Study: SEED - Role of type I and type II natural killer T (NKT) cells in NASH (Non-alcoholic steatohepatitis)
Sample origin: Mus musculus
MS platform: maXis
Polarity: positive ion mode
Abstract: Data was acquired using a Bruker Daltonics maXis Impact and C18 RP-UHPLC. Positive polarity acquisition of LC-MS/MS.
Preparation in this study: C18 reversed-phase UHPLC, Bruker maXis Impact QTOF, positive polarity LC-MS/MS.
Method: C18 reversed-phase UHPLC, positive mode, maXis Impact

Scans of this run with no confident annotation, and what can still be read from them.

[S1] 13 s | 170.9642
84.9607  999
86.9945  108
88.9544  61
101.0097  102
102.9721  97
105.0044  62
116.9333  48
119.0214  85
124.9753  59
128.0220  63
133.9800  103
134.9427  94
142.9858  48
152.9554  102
Reads as inorganic or metal-containing ion.

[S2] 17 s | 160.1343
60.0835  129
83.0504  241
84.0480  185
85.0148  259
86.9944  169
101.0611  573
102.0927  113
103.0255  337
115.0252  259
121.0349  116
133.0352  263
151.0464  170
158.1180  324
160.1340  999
The ion is C8H18NO2+.

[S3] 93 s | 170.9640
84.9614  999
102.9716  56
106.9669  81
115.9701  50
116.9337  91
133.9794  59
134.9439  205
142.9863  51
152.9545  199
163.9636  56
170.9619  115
Reads as inorganic or metal-containing ion.

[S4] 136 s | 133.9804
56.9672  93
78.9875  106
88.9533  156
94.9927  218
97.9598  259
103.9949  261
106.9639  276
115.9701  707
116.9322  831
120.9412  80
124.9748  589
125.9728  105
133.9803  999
Reads as inorganic or metal-containing ion.

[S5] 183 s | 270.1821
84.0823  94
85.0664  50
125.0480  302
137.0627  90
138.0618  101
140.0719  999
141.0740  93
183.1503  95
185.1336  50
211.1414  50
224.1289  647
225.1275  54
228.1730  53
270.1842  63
By mass alone: 140.0719 C7H10NO2+, 84.0823 C5H10N+.

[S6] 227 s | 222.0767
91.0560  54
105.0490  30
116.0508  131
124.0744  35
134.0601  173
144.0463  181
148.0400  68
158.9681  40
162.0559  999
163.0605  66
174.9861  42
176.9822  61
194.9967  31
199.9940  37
Likely formula C11H11NO4 ([M+H]+, ion C11H12NO4+). Class: Indoles and derivatives. A better scan would help confirm this.
Annotated peaks: 162.0559 C9H8NO2+ | 148.0400 C8H6NO2+ | 134.0601 C8H8NO+ | 116.0508 C8H6N+
Ranked candidates for C11H11NO4 [M+H]+: 3,5-dihydroxy-3-(2-oxopropyl)-1H-indol-2-one, CC(=O)CC1(O)C(=O)Nc2ccc(O)cc21: 19% | Methyl 5-hydroxyoxindole-3-acetate, COC(=O)CC1C(=O)Nc2ccc(O)cc21: 14% | (7-hydroxy-2-oxo-3,4-dihydro-1H-quinolin-3-yl) acetate, CC(=O)OC1Cc2ccc(O)cc2NC1=O: 3% | none of these: 64%

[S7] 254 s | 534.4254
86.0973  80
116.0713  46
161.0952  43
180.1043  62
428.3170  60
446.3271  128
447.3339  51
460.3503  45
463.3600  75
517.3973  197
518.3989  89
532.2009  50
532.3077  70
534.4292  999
Ion formula probably C31H56N3O4+. A better scan would help confirm this.

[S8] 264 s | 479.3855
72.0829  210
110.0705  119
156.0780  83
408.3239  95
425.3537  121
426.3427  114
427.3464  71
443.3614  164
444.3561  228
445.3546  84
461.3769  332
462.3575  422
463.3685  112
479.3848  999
Mass differences fit H2O to 461.3769, 3 H2O to 425.3537.

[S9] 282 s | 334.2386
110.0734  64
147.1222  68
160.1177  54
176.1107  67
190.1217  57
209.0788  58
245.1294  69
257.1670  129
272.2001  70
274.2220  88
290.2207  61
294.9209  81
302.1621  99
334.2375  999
The ion is C20H32NO3+. A better scan would help confirm this.

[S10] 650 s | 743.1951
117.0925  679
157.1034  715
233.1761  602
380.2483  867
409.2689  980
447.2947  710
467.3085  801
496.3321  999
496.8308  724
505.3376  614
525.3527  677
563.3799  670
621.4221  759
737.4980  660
By mass alone: 117.0925 C6H13O2+.
